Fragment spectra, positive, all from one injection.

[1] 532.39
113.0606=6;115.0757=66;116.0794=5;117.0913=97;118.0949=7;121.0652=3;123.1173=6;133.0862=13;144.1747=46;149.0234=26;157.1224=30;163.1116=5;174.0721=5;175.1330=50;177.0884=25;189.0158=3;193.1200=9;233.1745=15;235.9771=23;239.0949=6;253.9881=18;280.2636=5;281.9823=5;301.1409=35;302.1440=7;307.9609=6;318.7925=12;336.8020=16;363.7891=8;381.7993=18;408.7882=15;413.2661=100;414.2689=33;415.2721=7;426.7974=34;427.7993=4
Fragments with one fitting formula: 144.1747 C9H22N+, 123.1173 C9H15+, 117.0913 C6H13O2+, 115.0757 C6H11O2+, 113.0606 C6H9O2+. No confident formula. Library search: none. Observed at 3682 s.

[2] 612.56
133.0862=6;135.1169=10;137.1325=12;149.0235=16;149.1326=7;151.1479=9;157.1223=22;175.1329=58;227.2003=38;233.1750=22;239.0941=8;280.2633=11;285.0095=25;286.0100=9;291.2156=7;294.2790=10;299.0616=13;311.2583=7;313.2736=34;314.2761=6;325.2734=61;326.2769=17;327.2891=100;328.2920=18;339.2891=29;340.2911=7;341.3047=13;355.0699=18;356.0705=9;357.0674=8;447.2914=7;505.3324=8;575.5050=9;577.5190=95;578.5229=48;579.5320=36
Fragments with one fitting formula: 149.1326 C11H17+, 137.1325 C10H17+, 135.1169 C10H15+. No confident formula. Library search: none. Observed at 3683 s.

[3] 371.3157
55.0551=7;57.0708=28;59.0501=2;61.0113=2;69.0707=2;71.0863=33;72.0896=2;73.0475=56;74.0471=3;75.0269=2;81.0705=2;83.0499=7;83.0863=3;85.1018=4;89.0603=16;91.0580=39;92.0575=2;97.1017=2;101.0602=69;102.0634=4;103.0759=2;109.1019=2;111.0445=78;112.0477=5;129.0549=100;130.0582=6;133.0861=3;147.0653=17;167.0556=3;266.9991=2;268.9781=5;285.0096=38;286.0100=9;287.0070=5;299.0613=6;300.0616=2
Fragments with one fitting formula: 129.0549 C6H9O3+, 111.0445 C6H7O2+, 101.0602 C5H9O2+, 89.0603 C4H9O2+, 83.0499 C5H7O+, 71.0863 C5H11+. Commonly read as 89.0603 (polyethylene glycol unit), though other structures fit. No confident formula. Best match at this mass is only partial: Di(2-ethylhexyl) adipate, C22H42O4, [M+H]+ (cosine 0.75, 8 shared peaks). Observed at 3684 s.

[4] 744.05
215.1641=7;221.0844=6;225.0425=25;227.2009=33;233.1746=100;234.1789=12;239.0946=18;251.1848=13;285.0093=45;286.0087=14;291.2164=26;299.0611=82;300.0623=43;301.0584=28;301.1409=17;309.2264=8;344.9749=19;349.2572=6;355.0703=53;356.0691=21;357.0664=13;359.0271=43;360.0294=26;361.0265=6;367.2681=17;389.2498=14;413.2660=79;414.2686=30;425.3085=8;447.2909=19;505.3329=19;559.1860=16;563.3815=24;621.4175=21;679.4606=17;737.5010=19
Reads as siloxane background ion. A better scan would help confirm this. Observed at 3685 s.

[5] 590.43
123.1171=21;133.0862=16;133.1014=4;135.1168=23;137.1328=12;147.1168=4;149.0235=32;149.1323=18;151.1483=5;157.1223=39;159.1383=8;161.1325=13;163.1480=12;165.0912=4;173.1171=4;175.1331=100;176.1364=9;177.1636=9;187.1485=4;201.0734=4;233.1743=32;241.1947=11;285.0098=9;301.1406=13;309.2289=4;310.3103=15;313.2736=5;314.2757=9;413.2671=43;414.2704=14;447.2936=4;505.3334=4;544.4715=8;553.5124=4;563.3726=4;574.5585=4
Fragments with one fitting formula: 159.1383 C9H19O2+, 137.1328 C10H17+, 123.1171 C9H15+. No confident formula. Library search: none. Observed at 3686 s.

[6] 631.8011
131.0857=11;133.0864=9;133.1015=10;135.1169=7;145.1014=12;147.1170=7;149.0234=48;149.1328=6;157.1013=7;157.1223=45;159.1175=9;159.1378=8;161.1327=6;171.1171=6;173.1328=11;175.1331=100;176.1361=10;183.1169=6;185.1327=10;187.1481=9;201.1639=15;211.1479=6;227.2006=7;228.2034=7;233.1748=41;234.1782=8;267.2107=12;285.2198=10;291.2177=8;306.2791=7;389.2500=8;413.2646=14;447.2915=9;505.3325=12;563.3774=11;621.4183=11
Fragments with one fitting formula: 173.1328 C13H17+, 171.1171 C13H15+, 161.1327 C12H17+, 159.1175 C12H15+, 157.1013 C12H13+, 149.1328 C11H17+, 147.1170 C11H15+, 145.1014 C11H13+, 135.1169 C10H15+, 131.0857 C10H11+. No confident formula. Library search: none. Observed at 3689 s.

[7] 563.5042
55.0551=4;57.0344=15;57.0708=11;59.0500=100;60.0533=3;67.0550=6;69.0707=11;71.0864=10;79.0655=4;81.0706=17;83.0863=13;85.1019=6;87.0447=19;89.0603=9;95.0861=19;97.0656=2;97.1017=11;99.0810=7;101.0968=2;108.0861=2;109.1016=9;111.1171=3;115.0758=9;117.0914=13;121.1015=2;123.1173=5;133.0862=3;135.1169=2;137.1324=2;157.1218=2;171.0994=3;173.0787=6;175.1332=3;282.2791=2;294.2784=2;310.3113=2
Fragments with one fitting formula: 117.0914 C6H13O2+, 115.0758 C6H11O2+, 109.1016 C8H13+, 99.0810 C6H11O+, 97.1017 C7H13+, 95.0861 C7H11+, 89.0603 C4H9O2+, 87.0447 C4H7O2+, 85.1019 C6H13+, 83.0863 C6H11+, 81.0706 C6H9+, 71.0864 C5H11+, 69.0707 C5H9+, 67.0550 C5H7+. No confident formula. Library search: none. Observed at 3690 s.

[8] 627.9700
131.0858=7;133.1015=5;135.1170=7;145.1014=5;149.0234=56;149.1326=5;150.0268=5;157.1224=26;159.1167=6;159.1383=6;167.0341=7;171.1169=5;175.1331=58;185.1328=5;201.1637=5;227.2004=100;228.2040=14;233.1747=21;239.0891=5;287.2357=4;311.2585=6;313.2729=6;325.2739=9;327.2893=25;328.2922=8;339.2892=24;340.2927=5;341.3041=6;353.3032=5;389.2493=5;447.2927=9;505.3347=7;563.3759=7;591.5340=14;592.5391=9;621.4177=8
Fragments with one fitting formula: 159.1383 C9H19O2+, 135.1170 C10H15+, 131.0858 C10H11+. No confident formula. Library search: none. Observed at 3691 s.

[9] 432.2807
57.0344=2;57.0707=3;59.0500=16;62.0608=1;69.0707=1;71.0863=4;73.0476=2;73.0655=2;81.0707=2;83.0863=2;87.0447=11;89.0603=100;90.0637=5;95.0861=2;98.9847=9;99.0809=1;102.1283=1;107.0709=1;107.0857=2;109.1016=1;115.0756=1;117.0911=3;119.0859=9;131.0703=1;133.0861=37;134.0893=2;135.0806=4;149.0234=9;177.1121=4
Fragments with one fitting formula: 119.0859 C9H11+, 89.0603 C4H9O2+, 87.0447 C4H7O2+, 59.0500 C3H7O+. Commonly read as 89.0603 (polyethylene glycol unit), though other structures fit. No confident formula. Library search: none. Observed at 3692 s.

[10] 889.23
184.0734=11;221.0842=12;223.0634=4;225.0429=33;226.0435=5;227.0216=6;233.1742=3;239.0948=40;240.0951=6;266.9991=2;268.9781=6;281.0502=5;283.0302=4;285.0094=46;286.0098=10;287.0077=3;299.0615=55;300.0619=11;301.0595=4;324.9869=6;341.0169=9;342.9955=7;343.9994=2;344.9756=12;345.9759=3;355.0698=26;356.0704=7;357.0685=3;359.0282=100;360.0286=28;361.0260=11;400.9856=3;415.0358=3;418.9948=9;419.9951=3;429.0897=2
Reads as siloxane background ion. Observed at 3693 s.

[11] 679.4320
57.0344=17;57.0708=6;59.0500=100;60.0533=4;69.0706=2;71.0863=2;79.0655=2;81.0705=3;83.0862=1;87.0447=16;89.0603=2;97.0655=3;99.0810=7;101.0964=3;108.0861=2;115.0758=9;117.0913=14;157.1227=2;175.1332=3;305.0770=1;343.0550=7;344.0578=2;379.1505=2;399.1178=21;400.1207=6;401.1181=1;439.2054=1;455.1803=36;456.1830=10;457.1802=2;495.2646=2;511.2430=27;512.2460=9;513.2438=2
Fragments with one fitting formula: 117.0913 C6H13O2+, 115.0758 C6H11O2+, 99.0810 C6H11O+, 87.0447 C4H7O2+, 59.0500 C3H7O+. No confident formula. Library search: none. Observed at 3693 s.

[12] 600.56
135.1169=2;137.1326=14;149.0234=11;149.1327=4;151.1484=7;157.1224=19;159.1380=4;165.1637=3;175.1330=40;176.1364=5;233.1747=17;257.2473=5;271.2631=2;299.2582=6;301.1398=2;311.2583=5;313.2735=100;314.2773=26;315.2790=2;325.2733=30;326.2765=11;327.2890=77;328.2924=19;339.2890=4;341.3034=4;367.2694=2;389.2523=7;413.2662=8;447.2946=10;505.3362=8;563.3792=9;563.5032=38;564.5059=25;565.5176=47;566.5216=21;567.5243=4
Fragments with one fitting formula: 151.1484 C11H19+, 137.1326 C10H17+. No confident formula. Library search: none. Observed at 3694 s.

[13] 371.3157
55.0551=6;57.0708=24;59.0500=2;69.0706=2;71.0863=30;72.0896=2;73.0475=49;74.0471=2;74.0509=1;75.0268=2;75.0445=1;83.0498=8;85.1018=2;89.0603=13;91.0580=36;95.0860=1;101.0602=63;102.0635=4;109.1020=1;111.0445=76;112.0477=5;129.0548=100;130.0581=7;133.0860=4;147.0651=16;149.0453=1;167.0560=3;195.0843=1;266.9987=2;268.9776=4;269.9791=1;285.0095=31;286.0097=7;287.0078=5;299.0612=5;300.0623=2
Fragments with one fitting formula: 129.0548 C6H9O3+, 111.0445 C6H7O2+, 101.0602 C5H9O2+, 89.0603 C4H9O2+, 83.0498 C5H7O+, 71.0863 C5H11+. No confident formula. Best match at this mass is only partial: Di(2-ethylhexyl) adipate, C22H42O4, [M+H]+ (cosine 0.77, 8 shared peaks). Observed at 3694 s.

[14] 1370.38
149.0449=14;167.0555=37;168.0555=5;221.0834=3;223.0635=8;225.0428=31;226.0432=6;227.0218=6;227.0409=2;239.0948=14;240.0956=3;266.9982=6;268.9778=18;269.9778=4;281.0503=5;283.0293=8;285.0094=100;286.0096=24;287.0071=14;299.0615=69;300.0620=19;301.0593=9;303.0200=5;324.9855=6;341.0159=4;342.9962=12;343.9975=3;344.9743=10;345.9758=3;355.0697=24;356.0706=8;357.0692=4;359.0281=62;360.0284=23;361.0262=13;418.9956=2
Reads as siloxane background ion. Observed at 3695 s.

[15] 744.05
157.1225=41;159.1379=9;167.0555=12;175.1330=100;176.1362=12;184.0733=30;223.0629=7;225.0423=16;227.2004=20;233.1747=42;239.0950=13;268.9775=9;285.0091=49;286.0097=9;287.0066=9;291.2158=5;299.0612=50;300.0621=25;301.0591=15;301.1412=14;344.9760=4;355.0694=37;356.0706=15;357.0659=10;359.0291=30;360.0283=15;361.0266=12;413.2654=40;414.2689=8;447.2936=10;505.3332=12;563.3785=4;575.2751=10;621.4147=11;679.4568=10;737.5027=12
Reads as siloxane background ion. Observed at 3696 s.

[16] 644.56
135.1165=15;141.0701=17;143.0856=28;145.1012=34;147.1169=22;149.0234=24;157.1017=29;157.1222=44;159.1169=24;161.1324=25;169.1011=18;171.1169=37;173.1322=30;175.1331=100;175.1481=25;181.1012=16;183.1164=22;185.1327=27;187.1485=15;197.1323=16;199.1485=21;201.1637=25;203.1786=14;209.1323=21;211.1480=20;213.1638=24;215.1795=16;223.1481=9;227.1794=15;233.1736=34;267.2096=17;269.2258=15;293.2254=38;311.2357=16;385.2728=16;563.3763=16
Fragments with one fitting formula: 159.1169 C12H15+, 157.1017 C12H13+, 147.1169 C11H15+, 143.0856 C11H11+, 141.0701 C11H9+. No confident formula. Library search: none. Observed at 3696 s.

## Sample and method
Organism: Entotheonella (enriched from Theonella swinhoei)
Mass spectrometer: Q Exactive
Preparation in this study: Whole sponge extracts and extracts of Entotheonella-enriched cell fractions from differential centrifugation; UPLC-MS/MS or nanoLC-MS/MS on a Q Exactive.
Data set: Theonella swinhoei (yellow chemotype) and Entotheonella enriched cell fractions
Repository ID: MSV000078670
